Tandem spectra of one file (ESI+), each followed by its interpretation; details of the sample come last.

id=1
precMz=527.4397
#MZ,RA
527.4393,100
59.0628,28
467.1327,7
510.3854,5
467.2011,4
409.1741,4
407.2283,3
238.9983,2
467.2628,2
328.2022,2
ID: Unknown. Retention 1.6 min.

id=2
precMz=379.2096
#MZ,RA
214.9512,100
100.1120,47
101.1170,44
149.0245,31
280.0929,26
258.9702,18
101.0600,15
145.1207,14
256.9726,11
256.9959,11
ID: By mass alone: 100.1120 C6H14N+. Retention 1.1 min.

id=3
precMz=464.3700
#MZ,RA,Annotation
447.1679,100,
429.3372,43,C28H45O3+ loss of H2O + NH3
447.3487,43,C28H47O4+ loss of NH3
464.3678,37,
411.3244,34,C28H43O2+ loss of 2 H2O + NH3
223.1699,33,C14H23O2+
205.1559,14,
401.3490,13,
447.1310,12,
447.3851,10,
ID: Tentative composition C28H50NO4+. A better scan would help confirm this. Retention 1.6 min.

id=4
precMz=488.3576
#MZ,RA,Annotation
488.3577,100,C26H50NO7+ (precursor)
471.3321,48,C26H47O7+ loss of NH3
359.2065,21,C18H31O7+ (piece *c1ccc(OCCOCCOCCOCCOCCOCCO)cc1)
277.2138,8,
121.0640,7,C8H9O+
233.1855,6,
133.0883,6,
165.0889,6,
209.1255,5,
147.0776,3,
ID: [M+NH4]+ of C26H46O7, probably CC(C)(C)CC(C)(C)c1ccc(OCCOCCOCCOCCOCCOCCO)cc1. Class: Benzene and substituted derivatives. Retention 1.2 min.
Ranked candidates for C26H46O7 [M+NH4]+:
  CC(C)(C)CC(C)(C)c1ccc(OCCOCCOCCOCCOCCOCCO)cc1 0.77
  other 0.23

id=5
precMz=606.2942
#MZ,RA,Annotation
606.2946,100,C30H50KNO7P+ (precursor)
547.2225,28,C27H41KO7P+ loss of C3H9N
548.3433,6,
548.3066,5,C29H50KO5P+•
367.1949,4,
104.1056,4,
184.0783,4,
217.0198,3,
288.2424,3,
604.3429,3,
ID: A weak lead: LPC 22:6, C30H50NO7P, [M+K]+. This ion alone may not settle the call. Retention 1.3 min.

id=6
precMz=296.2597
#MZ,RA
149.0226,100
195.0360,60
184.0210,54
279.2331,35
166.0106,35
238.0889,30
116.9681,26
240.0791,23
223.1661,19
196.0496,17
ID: Precursor loses NH3 to 279.2331. Retention 1.6 min.

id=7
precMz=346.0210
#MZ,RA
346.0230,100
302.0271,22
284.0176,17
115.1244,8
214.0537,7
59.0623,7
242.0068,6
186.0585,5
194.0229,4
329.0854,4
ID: Reads as metal adduct ion. Retention 1.0 min.

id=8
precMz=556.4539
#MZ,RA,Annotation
498.3459,100,
521.4186,80,C32H57O5+ loss of H2O + NH3
503.4125,23,C32H55O4+ loss of 2 H2O + NH3
539.4318,22,C32H59O6+ loss of NH3
497.3440,17,
184.0737,10,
526.3051,8,
391.3573,8,C26H47O2+ loss of C6H15NO4
480.3321,7,
556.4520,5,C32H62NO6+ (precursor)
ID: Tentative composition C32H62NO6+. Retention 1.6 min.
Ranked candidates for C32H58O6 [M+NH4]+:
  13,20-dioxodotriacontanedioic acid, O=C(O)CCCCCCCCCCCC(=O)CCCCCCC(=O)CCCCCCCCCCCC(=O)O 0.34
  other 0.66

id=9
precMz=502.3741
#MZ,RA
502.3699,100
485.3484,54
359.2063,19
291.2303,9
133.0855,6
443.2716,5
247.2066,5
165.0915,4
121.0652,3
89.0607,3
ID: Precursor loses NH3 to 485.3484. Retention 1.6 min.

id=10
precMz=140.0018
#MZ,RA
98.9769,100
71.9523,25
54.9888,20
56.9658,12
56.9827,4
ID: Reads as inorganic or metal-containing ion. Retention 1.3 min.

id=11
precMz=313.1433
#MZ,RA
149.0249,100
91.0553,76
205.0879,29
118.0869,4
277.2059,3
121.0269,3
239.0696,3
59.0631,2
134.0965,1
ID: Tentative composition C19H21O4+. This ion alone may not settle the call. Retention 1.1 min.

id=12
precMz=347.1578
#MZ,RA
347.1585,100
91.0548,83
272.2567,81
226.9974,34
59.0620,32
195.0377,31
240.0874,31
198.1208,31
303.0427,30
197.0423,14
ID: Composition C22H23N2S+; not identified further. A better scan would help confirm this. Retention 1.0 min.

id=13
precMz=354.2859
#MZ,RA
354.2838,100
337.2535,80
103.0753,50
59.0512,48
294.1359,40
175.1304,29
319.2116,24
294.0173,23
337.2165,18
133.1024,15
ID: By mass alone: 133.1024 C10H13+. Retention 1.1 min.

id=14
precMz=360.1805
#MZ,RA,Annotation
163.0751,100,C10H11O2+ loss of C10H15NO3
105.0341,22,C7H5O+
343.1523,18,C20H23O5+ loss of NH3
360.1813,3,C20H26NO5+ (precursor)
77.0405,2,
ID: [M+NH4]+ of C20H22O5; a weak lead is Di(propylene glycol) dibenzoate, CC(COCC(C)OC(=O)c1ccccc1)OC(=O)c1ccccc1 or something close to it. Retention 1.0 min.
Ranked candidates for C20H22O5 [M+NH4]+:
  Di(propylene glycol) dibenzoate, CC(COCC(C)OC(=O)c1ccccc1)OC(=O)c1ccccc1 0.40
  3-(3-benzoyloxypropoxy)propyl benzoate, O=C(OCCCOCCCOC(=O)c1ccccc1)c1ccccc1 0.08
  2-(2-benzoyloxypropoxy)propyl benzoate, CC(COC(=O)c1ccccc1)OCC(C)OC(=O)c1ccccc1 0.04
  2-(1-benzoyloxypropan-2-yloxy)propyl benzoate, CC(COC(=O)c1ccccc1)OC(C)COC(=O)c1ccccc1 0.03
  other 0.45

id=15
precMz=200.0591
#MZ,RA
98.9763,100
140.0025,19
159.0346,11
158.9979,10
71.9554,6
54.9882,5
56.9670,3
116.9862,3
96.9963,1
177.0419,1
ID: Reads as calcium adduct ion (CaC7H14NO3+). Retention 1.3 min.

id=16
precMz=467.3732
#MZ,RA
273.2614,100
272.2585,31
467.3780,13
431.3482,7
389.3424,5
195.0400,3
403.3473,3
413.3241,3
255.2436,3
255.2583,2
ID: Tentative composition C28H51O5+. A better scan would help confirm this. Retention 1.0 min.

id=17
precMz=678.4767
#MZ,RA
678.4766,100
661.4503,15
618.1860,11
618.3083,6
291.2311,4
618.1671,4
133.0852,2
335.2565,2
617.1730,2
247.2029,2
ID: Ion C35H68NO11+, likely [M+NH4]+ of C35H64O11; structure open. Retention 1.4 min.

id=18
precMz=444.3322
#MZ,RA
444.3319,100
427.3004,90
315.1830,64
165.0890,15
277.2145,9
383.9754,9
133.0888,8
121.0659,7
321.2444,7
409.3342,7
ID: Composition C24H46NO6+; not identified further. A better scan would help confirm this. Retention 1.2 min.

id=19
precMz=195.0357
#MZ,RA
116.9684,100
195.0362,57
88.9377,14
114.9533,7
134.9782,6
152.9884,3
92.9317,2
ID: Reads as inorganic or metal-containing ion. Retention 1.3 min.

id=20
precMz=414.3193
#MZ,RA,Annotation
397.2957,100,C23H41O5+ loss of NH3
271.1545,95,C14H23O5+ loss of C9H21N
414.3231,63,C23H44NO5+ (precursor)
294.1805,24,
293.1758,17,
165.0900,15,
293.0037,13,
121.0661,12,C8H9O+
247.2036,11,
294.0091,11,
ID: Ion C23H44NO5+, likely [M+NH4]+ of C23H40O5; structure open. A better scan would help confirm this. Retention 1.6 min.
Ranked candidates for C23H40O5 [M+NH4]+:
  CCCCCCC(C)(C)c1ccc(OCCOCCOCCOCCO)cc1 0.30
  other 0.70

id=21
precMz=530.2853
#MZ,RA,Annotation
530.2869,100,C26H45NO8P+ (precursor)
389.2683,82,C24H37O4+ loss of C2H8NO4P
471.2515,7,C24H40O7P+ loss of C2H5NO
281.2495,7,C18H33O2+
103.0403,5,C4H7O3+
203.1812,4,C15H23+
330.2789,4,C22H36NO+
269.2241,3,
513.4131,3,
479.1837,2,
ID: Tentative composition C26H45NO8P+. Retention 1.5 min.

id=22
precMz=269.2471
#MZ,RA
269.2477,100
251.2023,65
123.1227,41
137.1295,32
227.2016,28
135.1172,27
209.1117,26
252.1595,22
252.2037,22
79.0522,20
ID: Composition C17H33O2+; not identified further. A better scan would help confirm this. Retention 1.1 min.

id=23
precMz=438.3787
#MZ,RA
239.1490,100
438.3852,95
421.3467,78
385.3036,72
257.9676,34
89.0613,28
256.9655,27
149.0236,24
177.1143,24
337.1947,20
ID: Tentative composition C23H52NO6+. A better scan would help confirm this. Retention 1.1 min.

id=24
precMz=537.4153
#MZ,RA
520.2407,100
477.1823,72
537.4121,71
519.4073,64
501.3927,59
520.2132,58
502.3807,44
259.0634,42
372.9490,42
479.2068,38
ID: Precursor loses H2O to 519.4073, H2O + NH3 to 502.3807. Retention 1.2 min.

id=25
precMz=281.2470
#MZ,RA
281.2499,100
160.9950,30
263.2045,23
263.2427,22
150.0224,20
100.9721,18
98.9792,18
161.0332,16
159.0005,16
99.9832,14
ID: Tentative composition C18H33O2+. Retention 1.1 min.

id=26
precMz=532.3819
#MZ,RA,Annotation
532.3850,100,C28H54NO8+ (precursor)
515.3553,35,C28H51O8+ loss of NH3
403.2311,17,C20H35O8+ (piece *c1ccc(OCCOCCOCCOCCOCCOCCOCCO)cc1)
473.2003,9,
277.2147,9,
233.1930,5,
321.2489,5,
89.0603,4,
133.0858,4,
321.2343,3,
ID: [M+NH4]+ of C28H50O8, probably CC(C)(C)CC(C)(C)c1ccc(OCCOCCOCCOCCOCCOCCOCCO)cc1. Retention 1.2 min.
Ranked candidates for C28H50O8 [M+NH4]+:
  CC(C)(C)CC(C)(C)c1ccc(OCCOCCOCCOCCOCCOCCOCCO)cc1 0.72
  CCCCCC(C)(C)c1ccc(OCCOCCOCCOCCOCCOCCOCCO)cc1 0.03
  other 0.25

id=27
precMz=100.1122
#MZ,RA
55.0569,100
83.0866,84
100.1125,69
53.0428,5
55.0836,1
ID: Composition C6H14N+; not identified further. Retention 1.2 min.

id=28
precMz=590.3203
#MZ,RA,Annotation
590.3208,100,C30H50NNaO7P+ (precursor)
531.2468,69,C27H41NaO7P+ loss of C3H9N
573.4049,9,
532.4015,5,
104.1067,5,C5H14NO+
291.2328,4,C19H31O2+
487.2181,3,
510.4201,2,
407.2434,2,
447.2531,2,
ID: Probably LPC 22:6, C30H50NO7P, as [M+Na]+. Retention 1.3 min.

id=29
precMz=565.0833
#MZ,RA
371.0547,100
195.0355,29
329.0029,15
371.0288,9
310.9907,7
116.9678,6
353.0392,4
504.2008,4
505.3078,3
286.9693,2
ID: Ranked ion formulas (unconfirmed): C16H27N2O16P2+, score 0.17. Retention 1.3 min.

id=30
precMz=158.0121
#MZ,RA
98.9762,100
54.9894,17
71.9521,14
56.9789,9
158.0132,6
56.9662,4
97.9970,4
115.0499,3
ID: Reads as inorganic or metal-containing ion. Retention 1.1 min.

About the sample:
Organism: Homo sapiens
Time: about 3 weeks, before tenth ECT
Treatment: electroconvulsive therapy
Material: blood plasma
Method: QTOF positive mode
Clinical group: treatment-resistant depression
Title: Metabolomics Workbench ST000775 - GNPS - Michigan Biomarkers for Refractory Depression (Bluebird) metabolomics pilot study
Keywords: Metabolomics Workbench, ST000775, MS analysis
